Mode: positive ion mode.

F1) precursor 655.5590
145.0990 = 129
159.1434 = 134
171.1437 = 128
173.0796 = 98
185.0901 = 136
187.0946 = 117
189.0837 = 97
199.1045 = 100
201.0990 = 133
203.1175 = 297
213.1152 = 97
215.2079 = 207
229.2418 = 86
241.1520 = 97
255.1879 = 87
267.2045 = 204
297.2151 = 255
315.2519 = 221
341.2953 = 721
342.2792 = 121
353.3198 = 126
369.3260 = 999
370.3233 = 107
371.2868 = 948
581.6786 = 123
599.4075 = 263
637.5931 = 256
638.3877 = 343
Best ion formula, uncertain: C43H75O4+. A better scan would help confirm this. Some main peaks are unassigned, so the spectrum may be mixed. RT 28.8 min.

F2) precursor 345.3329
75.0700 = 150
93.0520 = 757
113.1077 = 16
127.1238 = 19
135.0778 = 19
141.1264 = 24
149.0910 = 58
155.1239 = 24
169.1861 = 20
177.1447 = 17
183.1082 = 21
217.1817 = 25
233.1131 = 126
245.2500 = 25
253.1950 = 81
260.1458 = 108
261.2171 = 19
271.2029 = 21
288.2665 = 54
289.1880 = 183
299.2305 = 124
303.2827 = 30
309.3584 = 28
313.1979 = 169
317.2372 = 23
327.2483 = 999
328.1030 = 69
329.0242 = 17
Best ion formula, uncertain: C21H45O3+. A better scan would help confirm this. Some main peaks are unassigned, so the spectrum may be mixed. RT 28.9 min.

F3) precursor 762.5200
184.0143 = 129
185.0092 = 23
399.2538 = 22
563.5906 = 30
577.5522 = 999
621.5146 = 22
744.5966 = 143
Best ion formula, uncertain: C40H77NO10P+. A better scan would help confirm this. Confidence 0.67. RT 29.0 min.
Peak assignments: 577.5522: C38H73O3+; 184.0143: C7H7NO3P+

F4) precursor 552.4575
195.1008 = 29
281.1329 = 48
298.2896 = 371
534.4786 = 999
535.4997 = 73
Best ion formula, uncertain: C33H62NO5+. A better scan would help confirm this. RT 29.0 min.

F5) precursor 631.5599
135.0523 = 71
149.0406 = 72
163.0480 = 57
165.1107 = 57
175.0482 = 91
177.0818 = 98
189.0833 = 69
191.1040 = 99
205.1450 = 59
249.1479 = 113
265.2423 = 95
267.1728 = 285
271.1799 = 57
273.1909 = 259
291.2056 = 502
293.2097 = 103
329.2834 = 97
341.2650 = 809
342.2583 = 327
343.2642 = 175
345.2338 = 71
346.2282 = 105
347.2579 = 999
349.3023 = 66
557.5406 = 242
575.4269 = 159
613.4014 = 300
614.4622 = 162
The ion is C41H75O4+. A better scan would help confirm this. RT 29.1 min.

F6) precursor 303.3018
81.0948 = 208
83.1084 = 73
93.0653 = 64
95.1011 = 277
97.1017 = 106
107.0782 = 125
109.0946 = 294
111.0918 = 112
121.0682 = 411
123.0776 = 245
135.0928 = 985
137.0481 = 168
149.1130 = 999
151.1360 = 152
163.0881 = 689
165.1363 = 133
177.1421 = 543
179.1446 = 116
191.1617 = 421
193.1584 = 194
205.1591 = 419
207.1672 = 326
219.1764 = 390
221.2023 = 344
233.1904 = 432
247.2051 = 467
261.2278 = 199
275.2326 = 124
The ion is C22H39+. A better scan would help confirm this. Some main peaks are unassigned, so the spectrum may be mixed. RT 29.2 min.

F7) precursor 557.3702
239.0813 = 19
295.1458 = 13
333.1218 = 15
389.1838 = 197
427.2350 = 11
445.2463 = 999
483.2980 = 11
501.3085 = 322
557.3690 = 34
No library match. Formula candidates: C34H54O4P+ 0.37. Mass differences fit C4H8 to 501.3085. RT 29.2 min.

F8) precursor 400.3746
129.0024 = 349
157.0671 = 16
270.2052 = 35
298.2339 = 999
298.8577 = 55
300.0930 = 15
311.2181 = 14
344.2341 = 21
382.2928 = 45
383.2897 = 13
Best ion formula, uncertain: C24H50NO3+. RT 29.2 min.

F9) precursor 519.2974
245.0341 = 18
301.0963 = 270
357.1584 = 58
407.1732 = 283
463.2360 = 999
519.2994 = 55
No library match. Formula candidates: C33H44O3P+ 0.36. Mass differences fit C4H8 to 463.2360. RT 29.3 min.

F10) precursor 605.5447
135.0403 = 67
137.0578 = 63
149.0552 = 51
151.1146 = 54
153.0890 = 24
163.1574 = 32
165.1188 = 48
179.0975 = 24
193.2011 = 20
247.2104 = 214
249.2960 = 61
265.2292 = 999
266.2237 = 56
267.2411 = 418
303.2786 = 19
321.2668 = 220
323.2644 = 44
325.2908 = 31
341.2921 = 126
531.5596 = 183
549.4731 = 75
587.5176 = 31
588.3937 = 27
The ion is C39H73O4+. A better scan would help confirm this. RT 29.3 min.

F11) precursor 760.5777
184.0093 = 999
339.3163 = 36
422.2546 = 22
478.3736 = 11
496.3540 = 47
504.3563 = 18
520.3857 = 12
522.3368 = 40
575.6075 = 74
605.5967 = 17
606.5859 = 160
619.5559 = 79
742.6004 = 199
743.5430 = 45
The ion is C42H83NO8P+. A better scan would help confirm this. RT 29.3 min.

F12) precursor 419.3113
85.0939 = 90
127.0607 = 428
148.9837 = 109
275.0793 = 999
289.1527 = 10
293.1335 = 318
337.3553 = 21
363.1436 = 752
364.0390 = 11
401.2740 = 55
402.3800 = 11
The ion is C26H43O4+. A better scan would help confirm this. Some main peaks are unassigned, so the spectrum may be mixed. RT 29.4 min.

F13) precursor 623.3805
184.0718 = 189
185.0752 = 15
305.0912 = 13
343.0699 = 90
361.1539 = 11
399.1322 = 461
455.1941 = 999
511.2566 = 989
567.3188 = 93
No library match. Formula candidates: C38H56O5P+ 0.36. RT 29.7 min.

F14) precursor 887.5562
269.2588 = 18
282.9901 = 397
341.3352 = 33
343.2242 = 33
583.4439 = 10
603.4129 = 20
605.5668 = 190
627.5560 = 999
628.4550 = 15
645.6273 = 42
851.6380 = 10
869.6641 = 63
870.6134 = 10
Ion C45H85NaO13P+, likely [M+Na]+ of C45H85O13P; structure open. Class: Glycerophospholipids. A better scan would help confirm this. Confidence 0.91. RT 29.8 min.

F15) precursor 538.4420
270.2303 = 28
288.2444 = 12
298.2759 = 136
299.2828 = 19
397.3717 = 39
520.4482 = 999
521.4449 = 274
Best ion formula, uncertain: C32H60NO5+. A better scan would help confirm this. RT 29.9 min.

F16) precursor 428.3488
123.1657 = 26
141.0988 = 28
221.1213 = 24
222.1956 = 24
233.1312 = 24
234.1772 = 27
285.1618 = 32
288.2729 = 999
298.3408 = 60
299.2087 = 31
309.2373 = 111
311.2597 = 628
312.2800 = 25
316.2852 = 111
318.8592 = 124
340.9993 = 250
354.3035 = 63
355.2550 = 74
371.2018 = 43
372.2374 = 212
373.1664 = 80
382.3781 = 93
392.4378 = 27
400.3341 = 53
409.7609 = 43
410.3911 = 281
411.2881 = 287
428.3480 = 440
Best ion formula, uncertain: C28H46NO2+. A better scan would help confirm this. Some main peaks are unassigned, so the spectrum may be mixed. RT 30.0 min.

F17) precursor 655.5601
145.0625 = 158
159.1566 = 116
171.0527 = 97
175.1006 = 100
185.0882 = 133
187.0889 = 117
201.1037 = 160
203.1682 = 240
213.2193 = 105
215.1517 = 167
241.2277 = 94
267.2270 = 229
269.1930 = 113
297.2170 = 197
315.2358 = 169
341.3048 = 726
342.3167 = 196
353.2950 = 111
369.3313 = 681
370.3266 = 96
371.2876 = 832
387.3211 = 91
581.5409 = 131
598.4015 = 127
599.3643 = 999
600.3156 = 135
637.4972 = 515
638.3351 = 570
The ion is C43H75O4+. A better scan would help confirm this. Some main peaks are unassigned, so the spectrum may be mixed. RT 30.0 min.

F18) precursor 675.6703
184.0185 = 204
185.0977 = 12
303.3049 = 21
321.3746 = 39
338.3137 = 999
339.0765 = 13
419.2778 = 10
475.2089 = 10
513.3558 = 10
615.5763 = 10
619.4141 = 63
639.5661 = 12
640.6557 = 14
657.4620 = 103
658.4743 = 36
Best ion formula, uncertain: C44H87N2O2+. A better scan would help confirm this. Confidence 0.72. RT 30.0 min.

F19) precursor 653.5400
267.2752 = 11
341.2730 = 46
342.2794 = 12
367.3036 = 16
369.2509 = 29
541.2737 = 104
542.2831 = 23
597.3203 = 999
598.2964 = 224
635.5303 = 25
Best ion formula, uncertain: C41H74NaO4+. Another ion of the same compound would help confirm this. Some main peaks are unassigned, so the spectrum may be mixed. RT 30.1 min.

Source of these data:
Source: Homo sapiens
Instrument: LTQ Orbitrap Velos
Study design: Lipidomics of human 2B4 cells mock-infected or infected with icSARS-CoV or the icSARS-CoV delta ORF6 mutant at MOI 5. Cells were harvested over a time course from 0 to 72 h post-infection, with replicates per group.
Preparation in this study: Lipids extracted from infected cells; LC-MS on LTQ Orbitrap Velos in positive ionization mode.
Treatment: icSARS-CoV infection
Dose: MOI 5
Strain: 2B4
Method: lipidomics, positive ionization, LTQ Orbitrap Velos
Material: cells
Time: 24 h post-infection
Project: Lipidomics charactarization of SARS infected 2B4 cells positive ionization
Keywords: proteomics
